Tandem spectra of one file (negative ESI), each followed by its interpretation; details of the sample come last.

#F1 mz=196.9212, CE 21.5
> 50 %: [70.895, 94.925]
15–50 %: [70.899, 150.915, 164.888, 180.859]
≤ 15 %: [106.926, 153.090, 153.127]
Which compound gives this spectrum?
Likely inorganic or metal-containing ion. Confidence 0.80. Elutes at 11.7 min.

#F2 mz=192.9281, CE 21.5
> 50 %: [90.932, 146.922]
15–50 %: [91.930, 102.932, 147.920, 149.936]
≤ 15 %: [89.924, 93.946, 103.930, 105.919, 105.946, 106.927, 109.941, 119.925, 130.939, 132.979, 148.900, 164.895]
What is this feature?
Likely inorganic or metal-containing ion. Confidence 0.80. Elutes at 11.8 min.

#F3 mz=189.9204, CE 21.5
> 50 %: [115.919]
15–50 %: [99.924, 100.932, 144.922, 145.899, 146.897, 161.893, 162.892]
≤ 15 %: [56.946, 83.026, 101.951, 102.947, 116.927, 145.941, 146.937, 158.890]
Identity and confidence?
Likely inorganic or metal-containing ion. Confidence 0.80. Elutes at 11.8 min.

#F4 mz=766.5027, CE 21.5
> 50 %: [279.233 [C18H31O2-], 766.503 [C42H73NO9P- precursor]]
≤ 15 %: [415.226 [C21H36O6P-], 486.263, 504.272 [C24H43NO8P-]]
Best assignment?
C42H73NO9P-; most likely C42H74NO9P as [M-H]-. No structure assigned. Likely class: Glycerophospholipids. Confidence 0.77. Elutes at 11.8 min.
Possible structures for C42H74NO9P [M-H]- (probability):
- CCCCCC=CCC=CCCCCCCCC(=O)OCC(COP(=O)(O)OCCNC=O)OC(=O)CCCCCCCC=CCC=CCCCCC (in silico) (15%)
- none of these (85%)

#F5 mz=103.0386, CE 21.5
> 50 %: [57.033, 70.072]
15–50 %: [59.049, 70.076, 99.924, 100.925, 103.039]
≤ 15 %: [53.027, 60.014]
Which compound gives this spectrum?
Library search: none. Formula: undetermined. Mass differences fit CH2O2 to 57.033. The spectrum may be mixed. Elutes at 11.8 min.

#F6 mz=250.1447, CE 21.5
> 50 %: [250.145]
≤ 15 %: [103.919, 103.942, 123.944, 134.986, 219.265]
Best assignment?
Likely inorganic or metal-containing ion. A better scan would help confirm this. Confidence 0.78. Elutes at 11.8 min.

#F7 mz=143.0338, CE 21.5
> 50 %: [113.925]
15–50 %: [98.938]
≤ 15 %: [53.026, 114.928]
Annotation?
Likely inorganic or metal-containing ion. A better scan would help confirm this. Confidence 0.78. The spectrum may be mixed. Elutes at 11.8 min.

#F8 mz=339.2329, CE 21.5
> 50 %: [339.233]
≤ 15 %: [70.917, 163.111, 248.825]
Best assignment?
Ion formula C23H31O2-; adduct and structure open. Elutes at 11.8 min.

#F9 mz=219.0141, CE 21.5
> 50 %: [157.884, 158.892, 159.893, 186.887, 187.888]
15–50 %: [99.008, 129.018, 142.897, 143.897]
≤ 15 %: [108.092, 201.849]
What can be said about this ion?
Likely inorganic or metal-containing ion. Confidence 0.80. The spectrum may be mixed. Elutes at 11.8 min.

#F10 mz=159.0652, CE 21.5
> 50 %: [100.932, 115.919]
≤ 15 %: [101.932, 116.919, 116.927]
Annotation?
Likely inorganic or metal-containing ion. Confidence 0.80. The spectrum may be mixed. Elutes at 11.8 min.

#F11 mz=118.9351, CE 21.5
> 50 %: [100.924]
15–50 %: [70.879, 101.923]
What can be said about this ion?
Likely inorganic or metal-containing ion. Confidence 0.80. The spectrum may be mixed. Elutes at 11.8 min.

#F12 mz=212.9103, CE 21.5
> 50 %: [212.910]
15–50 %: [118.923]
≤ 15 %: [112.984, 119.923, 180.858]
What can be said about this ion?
Likely inorganic or metal-containing ion. Confidence 0.80. Elutes at 11.8 min.

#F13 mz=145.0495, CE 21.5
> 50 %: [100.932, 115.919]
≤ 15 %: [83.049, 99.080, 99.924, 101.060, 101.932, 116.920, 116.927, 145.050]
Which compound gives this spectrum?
Likely inorganic or metal-containing ion. Confidence 0.80. The spectrum may be mixed. Elutes at 11.8 min.

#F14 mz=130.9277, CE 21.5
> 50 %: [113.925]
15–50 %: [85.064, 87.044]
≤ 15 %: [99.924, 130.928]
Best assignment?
Likely inorganic or metal-containing ion. Confidence 0.80. The spectrum may be mixed. Elutes at 11.8 min.

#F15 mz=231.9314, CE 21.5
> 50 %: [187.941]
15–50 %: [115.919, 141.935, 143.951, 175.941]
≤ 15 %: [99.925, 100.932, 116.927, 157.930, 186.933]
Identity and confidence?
Likely inorganic or metal-containing ion. Confidence 0.80. Elutes at 11.8 min.

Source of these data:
Organism or sample type: Solanum lycopersicum
MS platform: Thermo Q Exactive Plus Orbitrap
Treatment: hypoxia (48 h waterlogging)
Material: roots
Strain: Moneymaker
Method: C30 reversed phase, negative mode
Extract: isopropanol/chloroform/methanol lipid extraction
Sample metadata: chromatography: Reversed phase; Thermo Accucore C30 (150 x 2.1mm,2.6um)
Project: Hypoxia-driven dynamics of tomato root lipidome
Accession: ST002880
